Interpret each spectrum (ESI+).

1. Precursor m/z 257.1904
95.086	19	C7H11+
120.966	59
131.086	22	C10H11+
145.101	48	C11H13+
157.102	20	C12H13+
159.117	28	C12H15+ (C6H10O lost)
171.117	20	C13H15+ (C5H10O lost)
173.133	19	C13H17+ (C5H8O lost)
239.180	26	C18H23+ (H2O lost)
257.190	100	precursor
-> Ion formula C18H25O+; adduct and structure open. RT 13.6 min.

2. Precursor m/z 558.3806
81.070	6	C6H9+
93.070	5	C7H9+
94.065	10	C6H8N+
132.081	10	C9H10N+
144.081	8	C10H10N+
146.097	6	C10H12N+
158.097	7	C11H12N+
512.381	6
514.391	13	C32H52NO4+ (CO2 lost)
558.381	100	precursor
-> Tentative composition C33H52NO6+. RT 13.6 min.

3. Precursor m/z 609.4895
81.070	39	C6H9+
93.070	28	C7H9+
95.086	39	C7H11+
145.101	31	C11H13+
157.102	31	C12H13+
159.117	27	C12H15+
171.117	28	C13H15+
517.405	28
563.448	27	C38H59O3+ (C2H6O lost)
609.491	100	precursor
-> Tentative composition C40H65O4+. A better scan would help confirm this. RT 13.2 min.

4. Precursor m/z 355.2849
81.070	99	C6H9+
83.086	41	C6H11+
93.070	36	C7H9+
95.086	100	C7H11+
107.086	30	C8H11+
109.101	58	C8H13+
121.101	38
123.117	31	C9H15+
245.227	51	C18H29+
263.237	54	C18H31O+ (C3H8O3 lost)
-> Likely formula C21H38O4 ([M+H]+, ion C21H39O4+). RT 13.4 min.

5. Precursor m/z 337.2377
79.055	31	C6H7+
81.070	41	C6H9+
91.054	26	C7H7+
93.070	34	C7H9+
95.086	31	C7H11+
105.070	26	C8H9+
107.086	26	C8H11+
133.101	42
273.185	44	C18H25O2+ (C2H8O2 lost)
291.196	100	C18H27O3+ (C2H6O lost)
-> Tentatively the lipid FA 18:4;O2 ethyl ester (C20H32O4, [M+H]+). RT 13.4 min.

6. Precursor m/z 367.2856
73.065	20	C4H9O+
81.070	24	C6H9+
93.070	19	C7H9+
95.086	14	C7H11+
101.096	100	C6H13O+
105.070	15	C8H9+
107.086	16	C8H11+
119.086	14	C9H11+
133.101	16
275.201	19
-> Likely formula C22H38O4 ([M+H]+, ion C22H39O4+). A better scan would help confirm this. RT 13.6 min.

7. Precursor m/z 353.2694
79.055	41	C6H7+
81.070	100	C6H9+
93.070	66	C7H9+
95.086	82	C7H11+
107.086	51	C8H11+
109.101	43	C8H13+
121.101	43
131.086	27	C10H11+
135.117	34	C10H15+
261.222	69	C18H29O+ (C3H8O3 lost)
-> Tentatively the lipid MG 18:3 (C21H36O4, [M+H]+). RT 13.1 min.

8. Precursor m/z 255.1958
81.070	29	C6H9+
83.049	40	C5H7O+
85.065	33	C5H9O+
93.070	22	C7H9+
95.086	28	C7H11+
99.044	100	C5H7O2+
107.086	22	C8H11+
135.117	21	C10H15+
153.128	17	C10H17O+
209.154	54	C13H21O2+ (C2H6O lost)
-> Likely formula C15H26O3 ([M+H]+, ion C15H27O3+). RT 13.4 min.

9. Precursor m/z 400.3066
91.054	28	C7H7+
95.086	25	C7H11+
109.101	100	C8H13+
119.086	26	C9H11+
133.102	57
137.096	49	C9H13O+
155.107	24	C9H15O2+
173.118	54	C9H17O3+
179.107	35	C11H15O2+
229.180	90	C13H25O3+
-> Tentative composition C22H42NO5+. This ion alone may not settle the call. RT 13.2 min.

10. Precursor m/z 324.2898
79.055	25	C6H7+
81.070	100	C6H9+
83.086	21	C6H11+
93.070	27	C7H9+
95.086	95	C7H11+
109.101	39	C8H13+
123.117	18	C9H15+
306.279	34	C20H36NO+ (H2O lost)
307.263	30	C20H35O2+ (NH3 lost)
324.290	94	precursor
-> Likely formula C20H37NO2 ([M+H]+, ion C20H38NO2+). RT 13.2 min.

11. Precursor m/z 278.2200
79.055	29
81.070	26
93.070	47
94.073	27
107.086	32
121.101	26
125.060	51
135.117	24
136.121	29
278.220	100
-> Ion formula C18H29O2+; adduct and structure open. What was isolated is the M+1 isotope of that ion. RT 13.5 min.

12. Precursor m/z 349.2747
81.070	52	C6H9+
93.070	84	C7H9+
95.086	49	C7H11+
105.070	93	C8H9+
107.086	67	C8H11+
119.086	100	C9H11+
121.101	90
131.086	58	C10H11+
133.101	61
145.102	77	C11H13+
-> Likely formula C22H36O3 ([M+H]+, ion C22H37O3+). RT 13.5 min.

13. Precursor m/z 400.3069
81.034	14	C5H5O+
81.070	16	C6H9+
83.086	11	C6H11+
95.086	11	C7H11+
97.102	14	C7H13+
107.086	12	C8H11+
125.096	14	C8H13O+
193.123	39	C12H17O2+
239.165	20	C14H23O3+
359.220	100
-> Likely formula C22H38O5 ([M+NH4]+, ion C22H42NO5+). RT 13.0 min.

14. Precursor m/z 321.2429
79.055	41	C6H7+
81.070	32	C6H9+
93.070	38	C7H9+
95.049	49	C6H7O+
107.086	50	C8H11+
125.096	38	C8H13O+
149.097	47	C10H13O+
163.112	30	C11H15O+
275.201	100	C18H27O2+ (C2H6O lost)
321.243	47	precursor
-> Tentatively the lipid FA 18:4;O ethyl ester (C20H32O3, [M+H]+). RT 13.6 min.

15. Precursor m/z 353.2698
79.055	30	C6H7+
81.070	80	C6H9+
87.081	100	C5H11O+
93.070	48	C7H9+
95.086	48	C7H11+
107.086	29	C8H11+
133.101	30
177.128	28	C12H17O+
261.221	32	C18H29O+ (C3H8O3 lost)
275.201	34	C18H27O2+ (C3H10O2 lost)
-> Likely formula C21H36O4 ([M+H]+, ion C21H37O4+). RT 13.3 min.

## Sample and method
Study organism: Solanum lycopersicum
Acquired on: Q Exactive
Method: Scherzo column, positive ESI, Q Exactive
Extract: methanol-water (1:1)
Material: soil
Title: Tomato Endophyte Positive Mode
